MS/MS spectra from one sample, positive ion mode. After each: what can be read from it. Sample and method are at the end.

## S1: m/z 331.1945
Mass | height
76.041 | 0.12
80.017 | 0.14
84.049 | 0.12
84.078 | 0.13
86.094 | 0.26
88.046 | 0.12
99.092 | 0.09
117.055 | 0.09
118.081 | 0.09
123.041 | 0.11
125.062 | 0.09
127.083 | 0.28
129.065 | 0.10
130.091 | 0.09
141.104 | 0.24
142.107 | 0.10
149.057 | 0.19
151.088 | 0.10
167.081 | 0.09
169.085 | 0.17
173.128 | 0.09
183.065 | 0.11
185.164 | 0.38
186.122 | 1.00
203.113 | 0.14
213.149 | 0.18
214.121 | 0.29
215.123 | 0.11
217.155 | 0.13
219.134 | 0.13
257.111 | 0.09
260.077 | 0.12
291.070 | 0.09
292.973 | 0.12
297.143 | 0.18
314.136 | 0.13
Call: Best ion formula, uncertain: C14H27N4O5+. This scan alone may not settle the call. Retention 0.8 min.
Fragment ions: m/z 257.111 C11H17N2O5+ loss of C3H10N2 | m/z 219.134 C9H19N2O4+ loss of C5H8N2O | m/z 217.155 C10H21N2O3+ loss of C4H6N2O2 | m/z 214.121 C12H14N4+• | m/z 213.149 C12H21O3+ loss of C2H6N4O2 | m/z 203.113 C7H15N4O3+ loss of C7H12O2 | m/z 186.122 C8H16N3O2+ loss of C6H11NO3 | m/z 185.164 C10H21N2O+ loss of C4H6N2O4 | m/z 183.065 C9H11O4+ loss of C5H16N4O | m/z 173.128 C8H17N2O2+ loss of C6H10N2O3 | m/z 169.085 C9H13O3+ loss of C5H14N4O2 | m/z 167.081 C8H11N2O2+ loss of C6H16N2O3 | m/z 149.057 C7H7N3O+• | m/z 129.065 C5H9N2O2+ | m/z 123.041 C5H5N3O+• | m/z 117.055 C5H9O3+ | m/z 99.092 C5H11N2+

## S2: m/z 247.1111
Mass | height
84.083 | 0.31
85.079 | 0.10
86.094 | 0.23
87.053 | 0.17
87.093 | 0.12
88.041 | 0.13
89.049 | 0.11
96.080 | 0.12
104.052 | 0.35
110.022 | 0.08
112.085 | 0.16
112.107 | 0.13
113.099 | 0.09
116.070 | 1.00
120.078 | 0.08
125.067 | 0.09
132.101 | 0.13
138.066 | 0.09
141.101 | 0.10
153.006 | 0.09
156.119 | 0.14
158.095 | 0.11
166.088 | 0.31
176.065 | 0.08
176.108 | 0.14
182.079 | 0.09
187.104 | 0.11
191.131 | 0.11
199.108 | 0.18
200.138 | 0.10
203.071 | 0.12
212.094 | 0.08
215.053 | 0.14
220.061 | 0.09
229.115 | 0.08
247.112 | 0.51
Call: Losses from the precursor: CH4S to 199.108. Low-mass fragments fit 116.070 C5H10NO2+, 96.080 C6H10N+. Formula: undetermined. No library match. Retention 0.6 min.

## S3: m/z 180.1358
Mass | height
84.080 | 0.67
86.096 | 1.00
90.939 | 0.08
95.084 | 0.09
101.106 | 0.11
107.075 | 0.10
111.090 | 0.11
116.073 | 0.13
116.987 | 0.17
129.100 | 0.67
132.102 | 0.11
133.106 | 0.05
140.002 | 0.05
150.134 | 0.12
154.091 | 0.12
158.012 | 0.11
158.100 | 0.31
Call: Low-mass fragments fit 132.102 C6H14NO2+, 86.096 C5H12N+, 84.080 C5H10N+. Possible markers: 86.096 (leucine or isoleucine immonium), 84.080 (lysine or pipecolate immonium). Formula: undetermined. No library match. Retention 0.7 min.

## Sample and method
Sample origin: Homo sapiens
MS platform: maXis
Sample metadata: material: feces; clinical group: liver cirrhosis; extract: methanol-water (1:1); method: reverse phase C18, ESI positive, maXis II
Study: twin study
Accession: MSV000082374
